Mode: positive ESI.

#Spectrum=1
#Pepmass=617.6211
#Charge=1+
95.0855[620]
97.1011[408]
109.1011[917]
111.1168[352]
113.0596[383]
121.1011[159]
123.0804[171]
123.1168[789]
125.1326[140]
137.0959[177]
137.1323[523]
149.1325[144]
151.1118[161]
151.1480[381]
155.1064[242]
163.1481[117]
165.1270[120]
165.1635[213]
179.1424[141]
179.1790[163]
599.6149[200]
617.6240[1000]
Candidate ion formulas, none certain: C42H81O2+ 0.79. If C42H81O2+: assigned ions: 599.6149 C42H79O+, 179.1790 C13H23+, 179.1424 C12H19O+, 165.1635 C12H21+, 165.1270 C11H17O+, 163.1481 C12H19+, 155.1064 C9H15O2+, 151.1480 C11H19+, 151.1118 C10H15O+, 149.1325 C11H17+, 137.1323 C10H17+, 137.0959 C9H13O+, 125.1326 C9H17+, 123.1168 C9H15+, 123.0804 C8H11O+, 121.1011 C9H13+, 113.0596 C6H9O2+, 111.1168 C8H15+, 109.1011 C8H13+, 97.1011 C7H13+, 95.0855 C7H11+. Observed at 3981 s.

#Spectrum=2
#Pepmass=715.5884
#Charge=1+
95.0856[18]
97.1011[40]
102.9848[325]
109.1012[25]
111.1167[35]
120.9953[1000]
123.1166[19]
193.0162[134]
Candidate ion formulas, none certain: C42H83O6S+ 0.10. Observed at 3976 s.

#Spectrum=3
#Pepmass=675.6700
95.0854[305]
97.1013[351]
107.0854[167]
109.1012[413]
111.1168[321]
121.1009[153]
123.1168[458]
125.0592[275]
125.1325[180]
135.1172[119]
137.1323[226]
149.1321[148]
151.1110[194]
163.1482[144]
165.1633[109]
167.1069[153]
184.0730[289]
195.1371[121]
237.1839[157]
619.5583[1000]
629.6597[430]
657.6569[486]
By mass alone: 165.1633 C12H21+, 163.1482 C12H19+, 149.1321 C11H17+, 137.1323 C10H17+, 135.1172 C10H15+, 125.1325 C9H17+, 123.1168 C9H15+, 121.1009 C9H13+, 111.1168 C8H15+, 109.1012 C8H13+, 107.0854 C8H11+, 97.1013 C7H13+, 95.0854 C7H11+. Observed at 3988 s.

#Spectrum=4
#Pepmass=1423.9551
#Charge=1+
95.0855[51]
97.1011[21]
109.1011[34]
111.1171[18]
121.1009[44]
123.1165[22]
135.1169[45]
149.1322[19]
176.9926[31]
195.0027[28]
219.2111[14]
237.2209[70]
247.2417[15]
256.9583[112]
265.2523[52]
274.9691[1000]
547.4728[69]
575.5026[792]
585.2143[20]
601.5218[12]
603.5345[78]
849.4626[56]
A weak lead: CL 68:4, C77H142O17P2, [M+Na]+. Estimated probability 0.53. Observed at 3981 s.
Peak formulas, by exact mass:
- 95.0855: C7H11+
- 121.1009: C9H13+
- 135.1169: C10H15+
- 237.2209: C16H29O+
- 256.9583: C3H8NaO8P2+
- 265.2523: C18H33O+
- 274.9691: C3H10NaO9P2+

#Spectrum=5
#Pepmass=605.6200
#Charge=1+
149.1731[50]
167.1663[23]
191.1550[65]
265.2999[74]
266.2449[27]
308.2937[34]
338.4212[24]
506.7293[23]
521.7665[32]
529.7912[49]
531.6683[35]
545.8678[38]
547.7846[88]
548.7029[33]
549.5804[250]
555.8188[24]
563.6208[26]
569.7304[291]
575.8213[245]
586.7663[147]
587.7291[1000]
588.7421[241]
Best ion formula, uncertain: C41H81O2+. A better scan would help confirm this. Observed at 3985 s.

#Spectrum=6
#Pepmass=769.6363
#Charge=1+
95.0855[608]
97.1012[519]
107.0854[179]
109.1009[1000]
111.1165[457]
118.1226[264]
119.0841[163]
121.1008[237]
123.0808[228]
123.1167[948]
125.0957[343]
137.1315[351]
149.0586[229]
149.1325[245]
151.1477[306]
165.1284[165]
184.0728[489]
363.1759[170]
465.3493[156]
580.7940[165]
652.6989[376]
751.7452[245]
By mass alone: 165.1284 C11H17O+, 151.1477 C11H19+, 149.1325 C11H17+, 123.1167 C9H15+, 121.1008 C9H13+, 118.1226 C6H16NO+, 111.1165 C8H15+, 109.1009 C8H13+, 107.0854 C8H11+, 97.1012 C7H13+, 95.0855 C7H11+. Observed at 3983 s.

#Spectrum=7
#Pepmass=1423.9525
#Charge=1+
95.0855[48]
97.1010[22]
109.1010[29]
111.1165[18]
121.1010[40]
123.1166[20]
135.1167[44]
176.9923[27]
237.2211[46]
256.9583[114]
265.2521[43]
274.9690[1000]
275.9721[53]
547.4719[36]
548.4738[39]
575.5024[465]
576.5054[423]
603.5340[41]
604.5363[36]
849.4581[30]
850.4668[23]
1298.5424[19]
Best ion formula, uncertain: C77H142NaO17P2+. A better scan would help confirm this. Estimated probability 0.71. Observed at 3980 s.
Peak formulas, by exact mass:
- 95.0855: C7H11+
- 121.1010: C9H13+
- 135.1167: C10H15+
- 237.2211: C16H29O+
- 256.9583: C3H8NaO8P2+
- 274.9690: C3H10NaO9P2+

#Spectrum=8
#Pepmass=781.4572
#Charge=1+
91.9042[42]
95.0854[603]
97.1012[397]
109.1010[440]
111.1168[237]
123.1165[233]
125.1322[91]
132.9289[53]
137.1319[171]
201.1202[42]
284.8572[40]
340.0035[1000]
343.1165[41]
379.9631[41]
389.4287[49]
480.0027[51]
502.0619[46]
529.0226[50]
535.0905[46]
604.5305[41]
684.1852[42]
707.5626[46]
By mass alone: 137.1319 C10H17+, 125.1322 C9H17+, 123.1165 C9H15+, 111.1168 C8H15+, 109.1010 C8H13+, 97.1012 C7H13+, 95.0854 C7H11+. Observed at 3975 s.

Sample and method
Source: Homo sapiens
MS platform: LTQ Orbitrap Velos
Run details: treatment: mock infection; time: 0 h; method: lipidomics LC-MS/MS positive mode, HSS T3 column, LTQ Orbitrap Velos; material: primary human airway epithelial cells
Title: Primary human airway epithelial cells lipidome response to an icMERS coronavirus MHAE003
